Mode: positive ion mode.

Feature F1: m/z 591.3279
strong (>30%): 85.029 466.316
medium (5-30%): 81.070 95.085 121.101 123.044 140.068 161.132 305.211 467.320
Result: Small ions: 161.132 C12H17+, 123.044 C7H7O2+, 121.101 C9H13+, 95.085 C7H11+, 85.029 C4H5O2+, 81.070 C6H9+. No confident formula. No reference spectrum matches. It comes off at 4.1 min.

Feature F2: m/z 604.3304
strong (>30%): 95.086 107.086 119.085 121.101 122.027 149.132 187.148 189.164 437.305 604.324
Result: Tentative composition C33H50NO7S+. Confidence 0.65. It comes off at 3.9 min.
Fragment ions: m/z 604.324 C33H50NO7S+ precursor; m/z 437.305 C29H41O3+; m/z 189.164 C14H21+; m/z 187.148 C14H19+; m/z 149.132 C11H17+; m/z 122.027 C3H8NO2S+; m/z 121.101 C9H13+; m/z 119.085 C9H11+; m/z 107.086 C8H11+; m/z 95.086 C7H11+

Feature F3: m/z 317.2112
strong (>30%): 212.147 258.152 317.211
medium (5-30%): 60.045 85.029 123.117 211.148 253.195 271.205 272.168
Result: Composition C20H29O3+; not identified further. Confidence 0.98. It comes off at 3.9 min.
Ranked candidates for C20H30O4 [M+H-H2O]+: CC(C)C1(O)C=C2C(=O)CC3C(C)(C(=O)O)CCCC3(C)C2CC1 0.14; none of these 0.86
Fragment ions: m/z 317.211 C20H29O3+ precursor; m/z 271.205 C19H27O+ (loss of CH2O2); m/z 253.195 C19H25+ (loss of CH2O2 + H2O); m/z 211.148 C16H19+; m/z 123.117 C9H15+; m/z 85.029 C4H5O2+

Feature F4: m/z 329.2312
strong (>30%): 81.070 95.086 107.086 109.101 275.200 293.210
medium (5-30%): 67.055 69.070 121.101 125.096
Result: A weak lead: FA 18:2;O3, C18H32O5, [M+H]+. Confidence 0.55. It comes off at 4.5 min.
Fragment ions: m/z 293.210 C18H29O3+ (loss of 2 H2O); m/z 275.200 C18H27O2+ (loss of 3 H2O); m/z 125.096 C8H13O+; m/z 121.101 C9H13+; m/z 109.101 C8H13+; m/z 107.086 C8H11+; m/z 95.086 C7H11+; m/z 81.070 C6H9+; m/z 69.070 C5H9+; m/z 67.055 C5H7+

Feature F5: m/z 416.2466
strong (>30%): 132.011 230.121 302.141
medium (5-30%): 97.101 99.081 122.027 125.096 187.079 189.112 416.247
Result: Tentative formulas, best first: C21H38NO5S+ 0.78. Top candidate: [M+H]+ of C21H37NO5S. Assuming C21H38NO5S+: main product ions: 302.141 C14H24NO4S+, 230.121 C11H20NO2S+, 189.112 C9H17O4+, 187.079 C9H15O2S+, 132.011 C4H6NO2S+, 125.096 C8H13O+, 122.027 C3H8NO2S+, 99.081 C6H11O+, 97.101 C7H13+. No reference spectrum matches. It comes off at 3.9 min.

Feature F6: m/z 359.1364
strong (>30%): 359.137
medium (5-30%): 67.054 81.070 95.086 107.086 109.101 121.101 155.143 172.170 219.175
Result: Likely COc1cc(C=CC(=O)NCCc2c[nH]c3ccccc23)ccc1O (C20H20N2O3, [M+Na]+). Another ion of the same compound would help confirm this. Confidence 0.71. It comes off at 3.9 min.
Fragment ions: m/z 359.137 C20H20N2NaO3+ precursor; m/z 121.101 C9H13+; m/z 109.101 C8H13+; m/z 107.086 C8H11+; m/z 95.086 C7H11+; m/z 81.070 C6H9+; m/z 67.054 C5H7+

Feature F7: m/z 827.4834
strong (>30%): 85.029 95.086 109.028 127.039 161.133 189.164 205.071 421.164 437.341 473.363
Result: Small ions: 161.133 C12H17+, 127.039 C6H7O3+, 109.028 C6H5O2+, 95.086 C7H11+, 85.029 C4H5O2+. No confident formula. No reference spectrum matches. It comes off at 4.0 min.

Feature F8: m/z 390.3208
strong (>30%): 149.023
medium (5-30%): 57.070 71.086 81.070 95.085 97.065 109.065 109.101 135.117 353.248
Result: Likely formula C21H40O5 ([M+NH4]+, ion C21H44NO5+). A better scan would help confirm this. Confidence 0.86. It comes off at 4.5 min.
Fragment ions: m/z 135.117 C10H15+; m/z 109.101 C8H13+; m/z 109.065 C7H9O+; m/z 97.065 C6H9O+; m/z 95.085 C7H11+; m/z 81.070 C6H9+; m/z 71.086 C5H11+; m/z 57.070 C4H9+

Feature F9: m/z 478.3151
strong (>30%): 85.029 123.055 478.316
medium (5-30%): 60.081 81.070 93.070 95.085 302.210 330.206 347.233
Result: Composition C27H44NO6+; not identified further. Confidence 0.98. It comes off at 4.3 min.
Fragment ions: m/z 478.316 C27H44NO6+ precursor; m/z 330.206 C20H28NO3+; m/z 302.210 C19H28NO2+; m/z 95.085 C7H11+; m/z 93.070 C7H9+; m/z 85.029 C4H5O2+; m/z 81.070 C6H9+; m/z 60.081 C3H10N+

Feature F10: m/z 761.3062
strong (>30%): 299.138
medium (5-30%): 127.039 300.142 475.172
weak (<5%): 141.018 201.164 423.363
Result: Tentatively Bilirubin glucuronide, C=CC1=C(C)C(=Cc2[nH]c(Cc3[nH]c(C=C4NC(=O)C(C)=C4C=C)c(C)c3CCC(=O)O)c(CCC(=O)OC3OC(C(=O)O)C(O)C(O)C3O)c2C)NC1=O or a related isomer (C39H44N4O12, [M+H]+). Confidence 0.52. It comes off at 4.6 min.
Ranked candidates for C39H44N4O12 [M+H]+: Bilirubin glucuronide, C=CC1=C(C)C(=Cc2[nH]c(Cc3[nH]c(C=C4NC(=O)C(C)=C4C=C)c(C)c3CCC(=O)O)c(CCC(=O)OC3OC(C(=O)O)C(O)C(O)C3O)c2C)NC1=O 0.23; mono(glucosyluronic acid)bilirubin, C=CC1=C(C)C(=Cc2[nH]c(Cc3[nH]c(C=C4NC(=O)C(C)=C4C=C)c(C)c3CCC(=O)OC3OC(C(=O)O)C(O)C(O)C3O)c(CCC(=O)O)c2C)NC1=O 0.21; C=CC1=C(C)C(=Cc2[nH]c(Cc3[nH]c(C=C4NC(=O)C(C)=C4C=C)c(C)c3CCC(=O)O)c(CCC(=O)OC3C(O)C(O)OC(C(=O)O)C3O)c2C)NC1=O 0.03; C=CC1=C(C)C(=Cc2[nH]c(Cc3[nH]c(C=C4NC(=O)C(C)=C4C=C)c(C)c3CCC(=O)O)c(CCC(=O)OC3C(O)OC(C(=O)O)C(O)C3O)c2C)NC1=O 0.03; none of these 0.50
Fragment ions: m/z 475.172 C23H27N2O9+; m/z 299.138 C17H19N2O3+; m/z 201.164 C15H21+; m/z 141.018 C6H5O4+; m/z 127.039 C6H7O3+

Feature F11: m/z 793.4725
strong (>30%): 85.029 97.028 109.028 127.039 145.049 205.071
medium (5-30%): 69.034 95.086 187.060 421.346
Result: Likely formula C43H68O13 ([M+H]+, ion C43H69O13+). Class: Prenol lipids. Confidence 0.86. It comes off at 4.4 min.
Fragment ions: m/z 421.346 C30H45O+; m/z 205.071 C8H13O6+; m/z 187.060 C8H11O5+; m/z 145.049 C6H9O4+; m/z 127.039 C6H7O3+; m/z 109.028 C6H5O2+; m/z 97.028 C5H5O2+; m/z 95.086 C7H11+; m/z 85.029 C4H5O2+; m/z 69.034 C4H5O+

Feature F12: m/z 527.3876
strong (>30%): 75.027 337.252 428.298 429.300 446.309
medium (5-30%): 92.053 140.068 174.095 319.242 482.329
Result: Likely formula C29H51NO4S ([M+NH4]+, ion C29H55N2O4S+). Confidence 0.73. It comes off at 4.5 min.
Fragment ions: m/z 482.329 C27H48NO4S+ (loss of C2H7N); m/z 446.309 C27H44NO2S+ (loss of C2H11NO2); m/z 428.298 C27H42NOS+ (loss of C2H13NO3); m/z 337.252 C16H37N2O3S+; m/z 319.242 C16H35N2O2S+; m/z 174.095 C8H16NOS+; m/z 92.053 C3H10NS+; m/z 75.027 C3H7S+

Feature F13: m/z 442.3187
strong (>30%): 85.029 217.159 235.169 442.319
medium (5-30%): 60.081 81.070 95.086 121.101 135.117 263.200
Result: A weak lead: CAR 17:2;O2, C24H43NO6, [M+H]+. Confidence 0.83. It comes off at 4.3 min.
Fragment ions: m/z 442.319 C24H44NO6+ precursor; m/z 263.200 C17H27O2+; m/z 235.169 C15H23O2+; m/z 217.159 C15H21O+; m/z 135.117 C10H15+; m/z 121.101 C9H13+; m/z 95.086 C7H11+; m/z 85.029 C4H5O2+; m/z 81.070 C6H9+; m/z 60.081 C3H10N+

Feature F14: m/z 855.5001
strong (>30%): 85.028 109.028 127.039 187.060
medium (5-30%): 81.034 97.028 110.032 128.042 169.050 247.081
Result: Tentative composition C45H73O15+. What was isolated is the M+2 isotope of that ion. Confidence 0.72. It comes off at 4.7 min.

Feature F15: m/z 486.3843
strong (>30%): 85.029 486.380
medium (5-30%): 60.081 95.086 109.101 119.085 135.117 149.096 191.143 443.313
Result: Small ions: 149.096 C10H13O+, 135.117 C10H15+, 119.085 C9H11+, 109.101 C8H13+, 95.086 C7H11+, 85.029 C4H5O2+, 60.081 C3H10N+. Commonly read as 85.029 (the acylcarnitine marker), though other structures fit. No confident formula. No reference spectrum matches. It comes off at 4.6 min.

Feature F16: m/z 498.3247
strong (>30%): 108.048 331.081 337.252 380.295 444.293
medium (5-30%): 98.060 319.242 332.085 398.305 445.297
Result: [M+H]+ of C27H47NO5S; best candidate, uncertain: CC(CCC(=O)NCCS(C)=O)C1CCC2C3C(O)CC4CC(O)CCC4(C)C3CC(O)C12C. Confidence 0.55. It comes off at 3.7 min.
Ranked candidates for C27H47NO5S [M+H]+: CC(CCC(=O)NCCS(C)=O)C1CCC2C3C(O)CC4CC(O)CCC4(C)C3CC(O)C12C 0.55; none of these 0.45
Fragment ions: m/z 444.293 C27H42NO2S+ (loss of 3 H2O); m/z 398.305 C26H40NO2+; m/z 380.295 C26H38NO+; m/z 337.252 C24H33O+; m/z 319.242 C24H31+; m/z 108.048 C3H10NOS+; m/z 98.060 C5H8NO+

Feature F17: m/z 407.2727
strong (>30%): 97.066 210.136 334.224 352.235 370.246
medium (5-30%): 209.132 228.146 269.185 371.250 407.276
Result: No confident formula. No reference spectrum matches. It comes off at 3.8 min.

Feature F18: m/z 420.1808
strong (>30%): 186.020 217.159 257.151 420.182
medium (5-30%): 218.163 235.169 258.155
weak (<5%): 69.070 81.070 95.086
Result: Likely formula C20H31NO5S ([M+Na]+, ion C20H31NNaO5S+). Confidence 0.73. It comes off at 4.3 min.
Fragment ions: m/z 420.182 C20H31NNaO5S+ precursor; m/z 257.151 C15H22NaO2+; m/z 235.169 C15H23O2+; m/z 217.159 C15H21O+; m/z 186.020 C5H9NNaO3S+; m/z 95.086 C7H11+; m/z 81.070 C6H9+; m/z 69.070 C5H9+

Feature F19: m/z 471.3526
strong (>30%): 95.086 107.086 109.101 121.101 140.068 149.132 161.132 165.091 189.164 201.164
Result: Small ions: 161.132 C12H17+, 149.132 C11H17+, 121.101 C9H13+, 109.101 C8H13+, 107.086 C8H11+, 95.086 C7H11+. Tentative formulas, best first: C24H47N4O5+ 0.33. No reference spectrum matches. It comes off at 4.0 min.

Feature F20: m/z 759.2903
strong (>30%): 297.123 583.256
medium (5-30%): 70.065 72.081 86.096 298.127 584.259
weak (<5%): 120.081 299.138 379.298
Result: Likely formula C39H42N4O12 ([M+H]+, ion C39H43N4O12+). A better scan would help confirm this. Confidence 0.71. It comes off at 3.9 min.
Fragment ions: m/z 583.256 C33H35N4O6+; m/z 297.123 C17H17N2O3+; m/z 86.096 C5H12N+; m/z 72.081 C4H10N+; m/z 70.065 C4H8N+

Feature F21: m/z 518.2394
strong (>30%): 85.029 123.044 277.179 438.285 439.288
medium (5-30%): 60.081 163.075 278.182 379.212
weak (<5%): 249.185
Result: Likely formula C24H39NO9S ([M+H]+, ion C24H40NO9S+). Class: Fatty Acyls. A better scan would help confirm this. Confidence 0.81. It comes off at 3.6 min.
Ranked candidates for C24H39NO9S [M+H]+: C[N+](C)(C)CC(CC(=O)[O-])OC(=O)CCCCCCCCCCc1cc(O)cc(OS(=O)(=O)O)c1 (in silico) 0.13; none of these 0.87
Fragment ions: m/z 438.285 C24H40NO6+ (loss of SO3); m/z 379.212 C21H31O6+; m/z 277.179 C17H25O3+; m/z 249.185 C16H25O2+; m/z 163.075 C10H11O2+; m/z 123.044 C7H7O2+; m/z 85.029 C4H5O2+; m/z 60.081 C3H10N+

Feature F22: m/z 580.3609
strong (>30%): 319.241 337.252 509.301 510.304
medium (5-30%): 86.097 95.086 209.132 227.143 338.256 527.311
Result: Likely formula C30H46N2O8 ([M+NH4]+, ion C30H50N3O8+). Confidence 0.71. It comes off at 4.0 min.
Fragment ions: m/z 527.311 C30H43N2O6+ (loss of 2 H2O + NH3); m/z 509.301 C30H41N2O5+ (loss of H9NO3); m/z 337.252 C24H33O+; m/z 227.143 C16H19O+; m/z 209.132 C16H17+; m/z 95.086 C7H11+; m/z 86.097 C5H12N+

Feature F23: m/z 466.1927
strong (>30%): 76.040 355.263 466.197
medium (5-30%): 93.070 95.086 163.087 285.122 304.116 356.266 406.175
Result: Small ions: 95.086 C7H11+, 93.070 C7H9+, 76.040 C2H6NO2+. No confident formula. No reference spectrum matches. It comes off at 3.8 min.

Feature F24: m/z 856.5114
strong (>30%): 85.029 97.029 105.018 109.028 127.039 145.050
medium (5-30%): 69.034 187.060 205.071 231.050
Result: Small ions: 127.039 C6H7O3+, 109.028 C6H5O2+, 105.018 C3H5O4+, 97.029 C5H5O2+, 85.029 C4H5O2+, 69.034 C4H5O+. No confident formula. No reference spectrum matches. It comes off at 4.4 min.

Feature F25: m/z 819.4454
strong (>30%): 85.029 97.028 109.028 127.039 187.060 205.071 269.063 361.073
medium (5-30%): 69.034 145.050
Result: Tentatively Soyasaponin III, CC1(C)CC(O)C2(C)CCC3(C)C(=CCC4C5(C)CCC(OC6OC(C(=O)O)C(O)C(O)C6OC6OC(CO)C(O)C(O)C6O)C(C)(CO)C5CCC43C)C2C1 or a related isomer (C42H68O14, [M+Na]+). Confidence 0.50. It comes off at 4.4 min.
Ranked candidates for C42H68O14 [M+Na]+: Soyasaponin III, CC1(C)CC(O)C2(C)CCC3(C)C(=CCC4C5(C)CCC(OC6OC(C(=O)O)C(O)C(O)C6OC6OC(CO)C(O)C(O)C6O)C(C)(CO)C5CCC43C)C2C1 0.11; none of these 0.89
Fragment ions: m/z 361.073 C12H18NaO11+; m/z 269.063 C10H14NaO7+; m/z 205.071 C8H13O6+; m/z 187.060 C8H11O5+; m/z 145.050 C6H9O4+; m/z 127.039 C6H7O3+; m/z 109.028 C6H5O2+; m/z 97.028 C5H5O2+; m/z 85.029 C4H5O2+; m/z 69.034 C4H5O+

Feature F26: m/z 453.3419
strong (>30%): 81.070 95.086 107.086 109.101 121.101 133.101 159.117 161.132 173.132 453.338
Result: Tentative formulas, best first: C23H49O8+ 0.59. Top candidate: [M+H]+ of C23H48O8. Assuming C23H49O8+: peaks explained: 173.132 C13H17+, 161.132 C12H17+, 159.117 C12H15+, 133.101 C10H13+, 121.101 C9H13+, 109.101 C8H13+, 107.086 C8H11+, 95.086 C7H11+, 81.070 C6H9+. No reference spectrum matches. It comes off at 4.4 min.

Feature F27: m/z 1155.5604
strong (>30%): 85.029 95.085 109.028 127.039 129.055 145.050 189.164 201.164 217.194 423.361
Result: Small ions: 129.055 C6H9O3+, 127.039 C6H7O3+, 95.085 C7H11+, 85.029 C4H5O2+. No confident formula. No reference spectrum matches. It comes off at 4.7 min.

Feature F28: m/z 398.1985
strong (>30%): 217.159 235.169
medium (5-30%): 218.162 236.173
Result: Tentative composition C20H32NO5S+. Confidence 0.67. It comes off at 4.3 min.
Fragment ions: m/z 235.169 C15H23O2+; m/z 217.159 C15H21O+

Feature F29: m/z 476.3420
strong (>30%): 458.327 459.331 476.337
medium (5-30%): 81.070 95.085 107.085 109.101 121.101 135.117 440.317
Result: Small ions: 135.117 C10H15+, 121.101 C9H13+, 109.101 C8H13+, 107.085 C8H11+, 95.085 C7H11+, 81.070 C6H9+. No confident formula. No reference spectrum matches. It comes off at 4.5 min.

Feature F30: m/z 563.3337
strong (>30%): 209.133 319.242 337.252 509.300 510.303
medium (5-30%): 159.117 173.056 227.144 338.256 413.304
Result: Likely formula C27H50N2O8S ([M+H]+, ion C27H51N2O8S+). A better scan would help confirm this. Confidence 0.83. It comes off at 3.9 min.
Ranked candidates for C27H50N2O8S [M+H]+: C[N+](C)(C)CC(CC(=O)[O-])OC(=O)CCCCCCCC=CCCCCCCCC(=O)NCCS(=O)(=O)O (in silico) 0.15; none of these 0.85
Fragment ions: m/z 227.144 C16H19O+; m/z 173.056 C6H9N2O4+; m/z 159.117 C12H15+

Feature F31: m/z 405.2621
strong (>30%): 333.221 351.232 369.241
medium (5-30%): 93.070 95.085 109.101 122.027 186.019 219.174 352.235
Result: Likely formula C24H36O5 ([M+H]+, ion C24H37O5+). Confidence 0.89. It comes off at 4.7 min.
Ranked candidates for C24H36O5 [M+H]+: 6,7-diketolithocholic acid, CC(CCC(=O)O)C1CCC2C3C(=O)C(=O)C4CC(O)CCC4(C)C3CCC12C 0.07; 2beta,3beta-Dihydroxy-6-oxo-5alpha-chol-7-en-24-oic acid, CC(CCC(=O)O)C1CCC2C3=CC(=O)C4CC(O)C(O)CC4(C)C3CCC21C 0.04; none of these 0.89
Fragment ions: m/z 369.241 C24H33O3+ (loss of 2 H2O); m/z 351.232 C24H31O2+ (loss of 3 H2O); m/z 333.221 C24H29O+ (loss of H8O4); m/z 219.174 C15H23O+; m/z 109.101 C8H13+; m/z 95.085 C7H11+; m/z 93.070 C7H9+

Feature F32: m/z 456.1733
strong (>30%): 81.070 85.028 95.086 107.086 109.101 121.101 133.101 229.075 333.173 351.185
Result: Small ions: 133.101 C10H13+, 121.101 C9H13+, 109.101 C8H13+, 107.086 C8H11+, 95.086 C7H11+, 85.028 C4H5O2+, 81.070 C6H9+. Tentative formulas, best first: C18H34NO8S2+ 0.13. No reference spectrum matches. It comes off at 3.9 min.

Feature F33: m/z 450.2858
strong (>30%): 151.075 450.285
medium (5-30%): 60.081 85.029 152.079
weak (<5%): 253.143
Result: Small ions: 85.029 C4H5O2+, 60.081 C3H10N+. No confident formula. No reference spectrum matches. It comes off at 3.7 min.

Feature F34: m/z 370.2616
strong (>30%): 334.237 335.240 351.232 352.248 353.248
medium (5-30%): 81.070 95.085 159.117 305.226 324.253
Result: Small ions: 159.117 C12H15+, 95.085 C7H11+, 81.070 C6H9+. No confident formula. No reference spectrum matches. It comes off at 3.7 min.

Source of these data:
Organism: Mus musculus
MS platform: Q Exactive
Preparation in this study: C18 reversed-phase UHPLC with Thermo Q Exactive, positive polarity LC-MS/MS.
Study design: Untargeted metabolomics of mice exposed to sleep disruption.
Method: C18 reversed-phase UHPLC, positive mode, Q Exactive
Strain: C57BL/6N
Treatment: sleep disruption (group not specified)
Data set: ONR MouseStudy
